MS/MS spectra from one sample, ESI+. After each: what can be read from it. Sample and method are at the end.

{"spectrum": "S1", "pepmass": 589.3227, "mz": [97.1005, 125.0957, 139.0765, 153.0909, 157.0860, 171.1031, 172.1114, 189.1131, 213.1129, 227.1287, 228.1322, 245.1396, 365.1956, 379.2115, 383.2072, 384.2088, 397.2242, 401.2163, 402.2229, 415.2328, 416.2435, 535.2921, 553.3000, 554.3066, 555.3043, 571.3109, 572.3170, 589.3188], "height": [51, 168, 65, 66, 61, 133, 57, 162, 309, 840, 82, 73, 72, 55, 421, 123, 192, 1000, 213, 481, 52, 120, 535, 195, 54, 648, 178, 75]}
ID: Tentative composition C29H49O12+. Retention 295 s.
Annotated peaks: 97.1005 C7H13+; 125.0957 C8H13O+; 139.0765 C8H11O2+; 153.0909 C9H13O2+; 157.0860 C8H13O3+; 171.1031 C9H15O3+; 189.1131 C9H17O4+; 213.1129 C11H17O4+; 227.1287 C12H19O4+; 245.1396 C12H21O5+; 365.1956 C20H29O6+; 379.2115 C21H31O6+; 383.2072 C20H31O7+; 397.2242 C21H33O7+; 401.2163 C20H33O8+; 415.2328 C21H35O8+; 535.2921 C29H43O9+ (loss of 3 H2O); 553.3000 C29H45O10+ (loss of 2 H2O); 571.3109 C29H47O11+ (loss of H2O); 589.3188 precursor

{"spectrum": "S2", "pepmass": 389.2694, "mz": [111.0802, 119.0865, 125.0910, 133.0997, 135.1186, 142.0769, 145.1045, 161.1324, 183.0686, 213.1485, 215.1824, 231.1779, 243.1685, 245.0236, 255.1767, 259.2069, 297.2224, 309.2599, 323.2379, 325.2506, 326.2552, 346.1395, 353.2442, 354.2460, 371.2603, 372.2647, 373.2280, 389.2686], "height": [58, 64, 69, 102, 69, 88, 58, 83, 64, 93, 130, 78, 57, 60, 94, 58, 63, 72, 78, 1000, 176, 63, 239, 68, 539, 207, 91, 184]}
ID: [M+H]+ of C24H36O4; a weak lead is 3,12-Diketocholanic acid, CC(CCC(=O)O)C1CCC2C3CCC4CC(=O)CCC4(C)C3CC(=O)C12C or something close to it. (p = 0.51). Retention 295 s.
Annotated peaks: 111.0802 C7H11O+; 119.0865 C9H11+; 161.1324 C12H17+; 213.1485 C12H21O3+; 255.1767 C18H23O+; 259.2069 C18H27O+; 297.2224 C21H29O+ (loss of C3H8O3); 309.2599 C23H33+ (loss of CH4O4); 323.2379 C23H31O+ (loss of CH6O3); 325.2506 C23H33O+ (loss of CH2O2 + H2O); 371.2603 C24H35O3+ (loss of H2O); 389.2686 precursor
Candidates for C24H36O4 [M+H]+, with the chance of each: 3,12-Diketocholanic acid, CC(CCC(=O)O)C1CCC2C3CCC4CC(=O)CCC4(C)C3CC(=O)C12C 0.39; 3,6-Diketocholanic acid, CC(CCC(=O)O)C1CCC2C3CC(=O)C4CC(=O)CCC4(C)C3CCC12C 0.09; 3,7-Diketocholanic acid, CC(CCC(=O)O)C1CCC2C3C(=O)CC4CC(=O)CCC4(C)C3CCC12C 0.05; CC(CCC(=O)O)C1CC(=O)C2C3CCC4CC(=O)CCC4(C)C3CCC12C 0.05; CC(CC(=O)C(=O)O)C1CCC2C3CCC4CC(=O)CCC4(C)C3CCC12C (in silico) 0.03; not listed 0.39

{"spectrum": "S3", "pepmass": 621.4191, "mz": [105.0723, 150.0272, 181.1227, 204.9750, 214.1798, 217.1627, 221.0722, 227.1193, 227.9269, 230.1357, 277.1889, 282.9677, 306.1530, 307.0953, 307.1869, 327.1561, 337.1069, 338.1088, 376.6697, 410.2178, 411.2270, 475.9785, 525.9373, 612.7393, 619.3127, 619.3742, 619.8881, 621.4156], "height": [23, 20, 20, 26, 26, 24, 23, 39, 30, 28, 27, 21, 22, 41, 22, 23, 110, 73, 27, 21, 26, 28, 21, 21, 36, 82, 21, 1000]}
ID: Ion formula C30H62NaO11+; adduct and structure open. This ion alone may not settle the call. Retention 294 s.

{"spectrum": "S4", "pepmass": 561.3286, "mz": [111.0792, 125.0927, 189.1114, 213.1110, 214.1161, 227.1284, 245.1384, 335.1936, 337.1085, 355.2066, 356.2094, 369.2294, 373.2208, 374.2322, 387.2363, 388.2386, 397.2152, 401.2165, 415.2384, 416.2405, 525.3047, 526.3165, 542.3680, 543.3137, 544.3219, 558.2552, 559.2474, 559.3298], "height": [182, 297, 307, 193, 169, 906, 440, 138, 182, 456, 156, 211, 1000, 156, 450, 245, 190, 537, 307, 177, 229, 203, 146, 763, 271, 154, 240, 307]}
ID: Tentative composition C28H49O11+. Retention 291 s.
Annotated peaks: 189.1114 C9H17O4+; 213.1110 C11H17O4+; 227.1284 C12H19O4+; 245.1384 C12H21O5+; 369.2294 C20H33O6+; 373.2208 C19H33O7+; 387.2363 C20H35O7+; 401.2165 C20H33O8+; 525.3047 C28H45O9+ (loss of 2 H2O); 543.3137 C28H47O10+ (loss of H2O)

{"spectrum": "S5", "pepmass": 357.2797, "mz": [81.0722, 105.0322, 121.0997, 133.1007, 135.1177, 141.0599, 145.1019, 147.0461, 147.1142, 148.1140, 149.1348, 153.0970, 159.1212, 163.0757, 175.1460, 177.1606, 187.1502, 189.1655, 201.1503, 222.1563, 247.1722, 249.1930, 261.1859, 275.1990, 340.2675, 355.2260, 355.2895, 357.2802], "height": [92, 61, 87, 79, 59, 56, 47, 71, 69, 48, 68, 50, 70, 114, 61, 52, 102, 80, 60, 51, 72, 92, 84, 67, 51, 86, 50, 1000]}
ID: Ion formula C24H37O2+; adduct and structure open. Retention 295 s.

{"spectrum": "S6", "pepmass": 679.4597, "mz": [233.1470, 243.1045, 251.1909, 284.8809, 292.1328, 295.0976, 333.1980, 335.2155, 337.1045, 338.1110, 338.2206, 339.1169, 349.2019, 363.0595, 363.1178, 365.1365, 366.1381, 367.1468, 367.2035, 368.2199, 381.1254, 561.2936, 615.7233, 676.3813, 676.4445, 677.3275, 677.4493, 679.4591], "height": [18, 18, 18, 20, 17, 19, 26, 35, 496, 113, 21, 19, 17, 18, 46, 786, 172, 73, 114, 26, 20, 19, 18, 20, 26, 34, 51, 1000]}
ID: Tentative composition C33H68NaO12+. This ion alone may not settle the call. Retention 313 s.

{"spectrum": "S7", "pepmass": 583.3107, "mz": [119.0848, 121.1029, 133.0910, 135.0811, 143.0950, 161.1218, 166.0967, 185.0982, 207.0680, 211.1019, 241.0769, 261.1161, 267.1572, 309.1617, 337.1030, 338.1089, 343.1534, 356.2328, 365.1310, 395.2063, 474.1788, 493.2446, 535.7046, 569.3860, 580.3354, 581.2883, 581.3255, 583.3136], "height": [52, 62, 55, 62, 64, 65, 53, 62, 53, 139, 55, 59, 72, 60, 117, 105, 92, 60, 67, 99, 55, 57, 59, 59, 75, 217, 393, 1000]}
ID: Ion formula C28H48NaO11+; adduct and structure open. This ion alone may not settle the call. Retention 291 s.

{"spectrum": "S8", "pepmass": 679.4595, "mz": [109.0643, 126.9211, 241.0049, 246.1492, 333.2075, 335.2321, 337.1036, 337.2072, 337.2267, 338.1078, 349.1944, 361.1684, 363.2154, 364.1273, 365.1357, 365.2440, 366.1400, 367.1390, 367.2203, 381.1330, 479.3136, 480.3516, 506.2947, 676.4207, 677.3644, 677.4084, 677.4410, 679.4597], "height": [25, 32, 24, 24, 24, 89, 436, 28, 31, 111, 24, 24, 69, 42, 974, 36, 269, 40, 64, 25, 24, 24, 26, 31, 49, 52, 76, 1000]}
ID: Tentative composition C33H68NaO12+. This ion alone may not settle the call. Retention 312 s.

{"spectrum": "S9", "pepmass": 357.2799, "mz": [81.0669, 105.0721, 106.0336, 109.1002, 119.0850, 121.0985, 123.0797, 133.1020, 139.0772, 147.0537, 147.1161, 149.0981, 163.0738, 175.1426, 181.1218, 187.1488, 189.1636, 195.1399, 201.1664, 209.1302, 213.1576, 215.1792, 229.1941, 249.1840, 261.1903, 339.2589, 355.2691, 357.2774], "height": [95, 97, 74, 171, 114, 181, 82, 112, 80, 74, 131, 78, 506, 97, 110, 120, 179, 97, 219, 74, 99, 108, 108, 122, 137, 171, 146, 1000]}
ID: Tentative composition C24H37O2+. Retention 292 s.

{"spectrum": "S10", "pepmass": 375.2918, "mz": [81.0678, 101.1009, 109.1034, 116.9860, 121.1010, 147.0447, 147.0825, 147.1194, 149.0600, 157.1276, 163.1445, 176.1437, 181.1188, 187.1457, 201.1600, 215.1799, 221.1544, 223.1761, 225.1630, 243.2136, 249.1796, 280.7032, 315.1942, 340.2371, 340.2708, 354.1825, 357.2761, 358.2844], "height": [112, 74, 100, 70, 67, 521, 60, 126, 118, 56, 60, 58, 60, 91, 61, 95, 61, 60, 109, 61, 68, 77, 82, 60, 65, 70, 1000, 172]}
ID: Tentative composition C24H39O3+. Retention 293 s.

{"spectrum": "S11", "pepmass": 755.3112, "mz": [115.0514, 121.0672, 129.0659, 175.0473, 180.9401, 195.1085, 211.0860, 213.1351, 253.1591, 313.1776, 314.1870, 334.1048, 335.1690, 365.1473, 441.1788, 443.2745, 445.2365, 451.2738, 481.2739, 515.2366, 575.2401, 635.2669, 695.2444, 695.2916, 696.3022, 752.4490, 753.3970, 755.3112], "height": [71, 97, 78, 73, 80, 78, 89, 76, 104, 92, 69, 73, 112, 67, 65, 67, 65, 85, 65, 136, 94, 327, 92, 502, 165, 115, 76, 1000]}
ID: Ion formula C34H52NaO17+; adduct and structure open. A better scan would help confirm this. (p = 0.90). Retention 290 s.
Annotated peaks: 253.1591 C18H21O+; 313.1776 C18H26NaO3+; 365.1473 C15H25O10+; 441.1788 C21H29O10+; 443.2745 C25H40NaO5+; 515.2366 C21H39O14+; 755.3112 precursor

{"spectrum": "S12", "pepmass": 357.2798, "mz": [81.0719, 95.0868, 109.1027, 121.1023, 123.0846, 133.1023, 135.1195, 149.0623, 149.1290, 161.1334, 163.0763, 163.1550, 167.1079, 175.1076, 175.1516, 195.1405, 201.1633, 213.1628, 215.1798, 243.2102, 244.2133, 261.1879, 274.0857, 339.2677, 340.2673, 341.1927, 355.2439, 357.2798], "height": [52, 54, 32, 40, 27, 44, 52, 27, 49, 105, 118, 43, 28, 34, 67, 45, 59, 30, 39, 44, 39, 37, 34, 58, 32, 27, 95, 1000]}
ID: Ion formula C24H37O2+; adduct and structure open. Retention 292 s.

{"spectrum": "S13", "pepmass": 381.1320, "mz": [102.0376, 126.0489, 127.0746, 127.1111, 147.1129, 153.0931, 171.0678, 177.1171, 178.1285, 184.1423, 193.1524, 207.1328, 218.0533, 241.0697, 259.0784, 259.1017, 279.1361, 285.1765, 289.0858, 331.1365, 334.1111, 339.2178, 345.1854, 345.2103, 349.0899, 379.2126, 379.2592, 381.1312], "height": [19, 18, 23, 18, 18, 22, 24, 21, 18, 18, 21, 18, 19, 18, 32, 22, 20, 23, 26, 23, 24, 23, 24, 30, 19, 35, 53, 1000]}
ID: Tentative composition C20H22NaO6+. A better scan would help confirm this. Retention 307 s.

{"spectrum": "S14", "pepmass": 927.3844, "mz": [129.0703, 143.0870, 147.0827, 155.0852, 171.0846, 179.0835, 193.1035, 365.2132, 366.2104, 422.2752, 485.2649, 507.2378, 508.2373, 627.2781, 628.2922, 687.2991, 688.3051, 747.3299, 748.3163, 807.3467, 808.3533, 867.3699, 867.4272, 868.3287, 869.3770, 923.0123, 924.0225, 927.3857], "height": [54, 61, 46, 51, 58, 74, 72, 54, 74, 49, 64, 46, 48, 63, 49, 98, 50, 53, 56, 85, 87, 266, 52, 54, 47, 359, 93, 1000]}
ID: Fragments with one fitting formula: 143.0870 C11H11+, 129.0703 C10H9+. Retention 307 s.

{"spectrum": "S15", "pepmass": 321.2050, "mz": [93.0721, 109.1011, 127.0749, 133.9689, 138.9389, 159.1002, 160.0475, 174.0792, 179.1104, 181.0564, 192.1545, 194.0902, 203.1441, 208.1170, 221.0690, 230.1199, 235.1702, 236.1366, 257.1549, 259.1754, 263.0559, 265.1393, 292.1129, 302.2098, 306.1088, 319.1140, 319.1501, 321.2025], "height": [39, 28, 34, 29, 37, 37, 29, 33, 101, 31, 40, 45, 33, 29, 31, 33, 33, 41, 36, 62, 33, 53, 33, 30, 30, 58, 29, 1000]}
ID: Ion formula C17H30NaO4+; adduct and structure open. This ion alone may not settle the call. Retention 309 s.

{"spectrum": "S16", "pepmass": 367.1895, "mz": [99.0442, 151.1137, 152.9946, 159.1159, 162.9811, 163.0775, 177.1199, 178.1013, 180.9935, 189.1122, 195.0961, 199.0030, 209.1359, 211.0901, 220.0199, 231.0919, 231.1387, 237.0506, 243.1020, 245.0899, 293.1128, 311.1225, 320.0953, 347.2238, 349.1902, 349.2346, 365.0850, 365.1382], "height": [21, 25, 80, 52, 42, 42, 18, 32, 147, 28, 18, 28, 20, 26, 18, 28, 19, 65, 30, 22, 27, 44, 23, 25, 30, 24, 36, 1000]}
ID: Tentative composition C16H32O7P+. A better scan would help confirm this. Much of the strong signal is not assigned to this ion. Retention 304 s.

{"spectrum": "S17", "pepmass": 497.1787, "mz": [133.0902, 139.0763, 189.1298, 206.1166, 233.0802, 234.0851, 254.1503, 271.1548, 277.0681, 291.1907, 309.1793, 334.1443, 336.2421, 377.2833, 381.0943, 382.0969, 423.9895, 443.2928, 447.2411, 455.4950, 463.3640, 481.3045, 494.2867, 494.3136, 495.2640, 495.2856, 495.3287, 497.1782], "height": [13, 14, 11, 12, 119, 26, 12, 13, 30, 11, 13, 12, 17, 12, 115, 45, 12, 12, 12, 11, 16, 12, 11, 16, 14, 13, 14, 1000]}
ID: Tentative composition C25H30NaO9+. (p = 0.59). Retention 299 s.
Annotated peaks: 139.0763 C8H11O2+; 271.1548 C14H23O5+; 277.0681 C12H14NaO6+; 381.0943 C19H18NaO7+; 497.1782 precursor

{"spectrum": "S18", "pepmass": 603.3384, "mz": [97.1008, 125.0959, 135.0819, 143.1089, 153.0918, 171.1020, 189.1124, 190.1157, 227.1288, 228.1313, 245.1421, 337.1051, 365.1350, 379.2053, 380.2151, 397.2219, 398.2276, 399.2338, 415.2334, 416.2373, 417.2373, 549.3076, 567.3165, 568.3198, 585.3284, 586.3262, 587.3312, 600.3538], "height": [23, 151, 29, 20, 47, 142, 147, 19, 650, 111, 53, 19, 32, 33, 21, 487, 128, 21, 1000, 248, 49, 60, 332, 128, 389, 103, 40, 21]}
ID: Tentative composition C30H51O12+. Retention 306 s.
Annotated peaks: 125.0959 C8H13O+; 153.0918 C9H13O2+; 171.1020 C9H15O3+; 189.1124 C9H17O4+; 227.1288 C12H19O4+; 397.2219 C21H33O7+; 415.2334 C21H35O8+; 549.3076 C30H45O9+ (loss of 3 H2O); 567.3165 C30H47O10+ (loss of 2 H2O); 585.3284 C30H49O11+ (loss of H2O)

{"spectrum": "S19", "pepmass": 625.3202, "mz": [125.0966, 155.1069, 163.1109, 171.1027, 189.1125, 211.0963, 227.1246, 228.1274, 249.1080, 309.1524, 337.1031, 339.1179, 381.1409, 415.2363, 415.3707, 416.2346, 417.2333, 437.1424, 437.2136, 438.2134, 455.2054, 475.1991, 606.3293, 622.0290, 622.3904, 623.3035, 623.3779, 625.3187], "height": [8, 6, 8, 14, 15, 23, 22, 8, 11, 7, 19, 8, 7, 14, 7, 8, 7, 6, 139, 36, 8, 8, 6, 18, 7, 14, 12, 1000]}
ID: Tentative composition C30H50NaO12+. A better scan would help confirm this. (p = 0.80). Retention 306 s.
Annotated peaks: 125.0966 C8H13O+; 155.1069 C9H15O2+; 163.1109 C11H15O+; 171.1027 C9H15O3+; 189.1125 C9H17O4+; 211.0963 C11H15O4+; 227.1246 C10H20NaO4+; 309.1524 C13H25O8+; 381.1409 C15H25O11+; 415.2363 C21H35O8+; 417.2333 C17H37O11+; 437.1424 C19H26NaO10+; 437.2136 C21H34NaO8+; 625.3187 precursor

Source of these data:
Sample origin: Homo sapiens
Mass spectrometer: maXis
Material: feces
Data set: Danone fermentation study
